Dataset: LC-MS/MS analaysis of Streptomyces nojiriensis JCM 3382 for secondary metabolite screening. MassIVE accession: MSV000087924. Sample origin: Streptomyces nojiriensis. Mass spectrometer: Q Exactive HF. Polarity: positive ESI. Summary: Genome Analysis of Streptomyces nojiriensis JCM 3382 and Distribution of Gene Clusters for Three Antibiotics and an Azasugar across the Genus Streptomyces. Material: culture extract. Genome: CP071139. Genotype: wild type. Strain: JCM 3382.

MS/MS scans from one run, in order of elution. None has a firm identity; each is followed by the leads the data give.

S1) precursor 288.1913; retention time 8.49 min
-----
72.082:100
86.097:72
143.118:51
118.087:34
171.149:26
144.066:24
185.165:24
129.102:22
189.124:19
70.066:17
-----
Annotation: Ion C13H26N3O4+, likely [M+H]+ of C13H25N3O4; structure open. (p = 0.82).
Candidates for C13H25N3O4 [M+H]+, with the chance of each: 14% Gly-Ile-Val, CCC(C)C(NC(=O)CN)C(=O)NC(C(=O)O)C(C)C | 7% Val-Gly-Ile, CCC(C)C(NC(=O)CNC(=O)C(N)C(C)C)C(=O)O | 4% Ile-Gly-Val, CCC(C)C(N)C(=O)NCC(=O)NC(C(=O)O)C(C)C | 4% Gly-Leu-Val, CC(C)CC(NC(=O)CN)C(=O)NC(C(=O)O)C(C)C | 71% not listed
Annotated peaks: 70.066 = C4H8N+ | 72.082 = C4H10N+ | 86.097 = C5H12N+ | 118.087 = C5H12NO2+ | 129.102 = C6H13N2O+ | 143.118 = C7H15N2O+ | 144.066 = C6H10NO3+ | 171.149 = C9H19N2O+ | 185.165 = C10H21N2O+ | 189.124 = C8H17N2O3+ loss of C5H9NO

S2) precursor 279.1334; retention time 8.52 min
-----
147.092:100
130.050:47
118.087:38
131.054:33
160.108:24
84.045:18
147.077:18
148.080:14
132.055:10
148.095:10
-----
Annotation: Neutral losses: C5H8O4 to 147.092. Fragments with one fitting formula: 160.108 C6H14N3O2+, 147.092 C9H11N2+, 147.077 C5H11N2O3+, 130.050 C5H8NO3+, 118.087 C5H12NO2+, 84.045 C4H6NO+. Commonly read as 84.045 (glutamate or glutamine fragment), though other structures fit. Ranked ion formulas (unconfirmed): C14H19N2O4+, score 0.16.

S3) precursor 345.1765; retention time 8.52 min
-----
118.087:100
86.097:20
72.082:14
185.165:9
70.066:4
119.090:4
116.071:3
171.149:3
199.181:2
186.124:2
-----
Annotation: Ranked ion formulas (unconfirmed): C14H25N4O6+, score 0.61. The first would be C14H24N4O6 as [M+H]+. Assuming C14H25N4O6+: fragment formulas: 185.165 C10H21N2O+, 118.087 C5H12NO2+, 86.097 C5H12N+, 72.082 C4H10N+, 70.066 C4H8N+.

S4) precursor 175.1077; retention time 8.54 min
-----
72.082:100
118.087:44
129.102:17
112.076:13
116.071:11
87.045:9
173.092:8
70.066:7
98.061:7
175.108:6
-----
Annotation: [M+H]+ of C7H14N2O3; probably Gly-Val, CC(C)C(NC(=O)CN)C(=O)O or a near isomer. (p = 0.77).
Candidates for C7H14N2O3 [M+H]+, with the chance of each: 77% Gly-Val, CC(C)C(NC(=O)CN)C(=O)O | 23% not listed
Annotated peaks: 70.066 = C4H8N+ | 72.082 = C4H10N+ | 87.045 = C4H7O2+ loss of C3H8N2O | 98.061 = C5H8NO+ loss of C2H7NO2 | 112.076 = C6H10NO+ loss of CH5NO2 | 116.071 = C5H10NO2+ loss of C2H5NO | 118.087 = C5H12NO2+ loss of C2H3NO | 129.102 = C6H13N2O+ loss of CH2O2 | 175.108 = C7H15N2O3+ (precursor)

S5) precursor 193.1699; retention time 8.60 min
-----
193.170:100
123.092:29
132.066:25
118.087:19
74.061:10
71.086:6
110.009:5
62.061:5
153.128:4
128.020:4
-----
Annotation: Best ion formula, uncertain: C12H21N2+.

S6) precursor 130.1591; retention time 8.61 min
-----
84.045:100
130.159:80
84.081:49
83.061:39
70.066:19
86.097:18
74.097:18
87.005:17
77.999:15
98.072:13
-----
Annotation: Best ion formula, uncertain: C8H20N+. Much of the strong signal is not assigned to this ion.

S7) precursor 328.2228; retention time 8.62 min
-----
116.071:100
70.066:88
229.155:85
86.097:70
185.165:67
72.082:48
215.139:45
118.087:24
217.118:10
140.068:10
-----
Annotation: Tentatively Leu-Val-Pro, CC(C)CC(N)C(=O)NC(C(=O)N1CCCC1C(=O)O)C(C)C or a related isomer (C16H29N3O4, [M+H]+). Likely class: Carboxylic acids and derivatives. (p = 0.51).
Candidates for C16H29N3O4 [M+H]+, with the chance of each: 14% Ile-Val-Pro, CCC(C)C(N)C(=O)NC(C(=O)N1CCCC1C(=O)O)C(C)C | 6% Leu-Val-Pro, CC(C)CC(N)C(=O)NC(C(=O)N1CCCC1C(=O)O)C(C)C | 6% Val-Ile-Pro, CCC(C)C(NC(=O)C(N)C(C)C)C(=O)N1CCCC1C(=O)O | 74% not listed
Annotated peaks: 70.066 = C4H8N+ | 72.082 = C4H10N+ | 86.097 = C5H12N+ | 116.071 = C5H10NO2+ | 118.087 = C5H12NO2+ | 185.165 = C10H21N2O+ | 215.139 = C10H19N2O3+ | 229.155 = C11H21N2O3+ loss of C5H9NO

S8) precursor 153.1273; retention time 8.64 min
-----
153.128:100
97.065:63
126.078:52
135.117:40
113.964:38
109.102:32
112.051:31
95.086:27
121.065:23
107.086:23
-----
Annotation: The ion is C10H17O+.

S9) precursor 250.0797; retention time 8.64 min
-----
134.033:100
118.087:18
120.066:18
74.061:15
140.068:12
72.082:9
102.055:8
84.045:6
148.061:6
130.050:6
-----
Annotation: Best ion formula, uncertain: C9H13N3NaO4+. This spectrum alone may not be enough to confirm it. (p = 0.69).
Candidates for C9H13N3O4 [M+Na]+, with the chance of each: 35% Deoxycytidine, N=c1ccn(C2CC(O)C(CO)O2)c(O)n1 | 5% CC1OC(n2ccc(N)nc2=O)C(O)C1O | 3% Pentopyranine-C, N=c1ccn(C2OCC(O)CC2O)c(O)n1 | 57% not listed
Annotated peaks: 72.082 = C4H10N+ | 74.061 = C3H8NO+ | 84.045 = C4H6NO+ | 102.055 = C4H8NO2+ | 118.087 = C5H12NO2+ | 120.066 = C4H10NO3+ | 130.050 = C5H8NO3+ | 134.033 = C4H5N3NaO+ | 140.068 = C5H11NNaO2+ | 148.061 = C5H10NO4+

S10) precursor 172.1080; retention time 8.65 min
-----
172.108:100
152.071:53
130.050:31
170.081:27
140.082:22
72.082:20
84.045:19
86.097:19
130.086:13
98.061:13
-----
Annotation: Best ion formula, uncertain: C7H14N3O2+.

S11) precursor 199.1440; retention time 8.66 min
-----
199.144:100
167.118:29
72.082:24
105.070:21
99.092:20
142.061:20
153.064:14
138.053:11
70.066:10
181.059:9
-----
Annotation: Ion C10H19N2O2+, likely [M+H]+ of C10H18N2O2; structure open. (p = 0.81).
Annotated peaks: 70.066 = C4H8N+ | 72.082 = C4H10N+ | 99.092 = C5H11N2+ | 105.070 = C8H9+ loss of C2H10N2O2 | 167.118 = C9H15N2O+ loss of CH4O | 199.144 = C10H19N2O2+ (precursor)

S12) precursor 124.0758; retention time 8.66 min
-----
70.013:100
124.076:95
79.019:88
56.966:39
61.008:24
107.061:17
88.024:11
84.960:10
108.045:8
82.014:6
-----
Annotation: Best ion formula, uncertain: C7H10NO+.

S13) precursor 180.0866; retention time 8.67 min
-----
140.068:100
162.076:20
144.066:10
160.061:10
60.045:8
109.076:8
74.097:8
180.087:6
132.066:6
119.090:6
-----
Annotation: Ion C6H14NO5+, likely [M+H]+ of C6H13NO5; structure open.

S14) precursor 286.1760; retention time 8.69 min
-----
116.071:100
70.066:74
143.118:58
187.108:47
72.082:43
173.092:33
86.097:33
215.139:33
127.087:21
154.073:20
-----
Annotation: Best ion formula, uncertain: C13H24N3O4+. This spectrum alone may not be enough to confirm it. (p = 0.72).
Annotated peaks: 70.066 = C4H8N+ | 72.082 = C4H10N+ | 86.097 = C5H12N+ | 116.071 = C5H10NO2+ | 127.087 = C6H11N2O+ | 143.118 = C7H15N2O+ | 173.092 = C7H13N2O3+ | 187.108 = C8H15N2O3+ loss of C5H9NO | 215.139 = C10H19N2O3+ loss of C3H5NO

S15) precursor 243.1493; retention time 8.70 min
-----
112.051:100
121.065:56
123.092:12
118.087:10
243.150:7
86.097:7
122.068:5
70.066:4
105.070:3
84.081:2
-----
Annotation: Best ion formula, uncertain: C15H19N2O+. This spectrum alone may not be enough to confirm it. Much of the strong signal is not assigned to this ion.
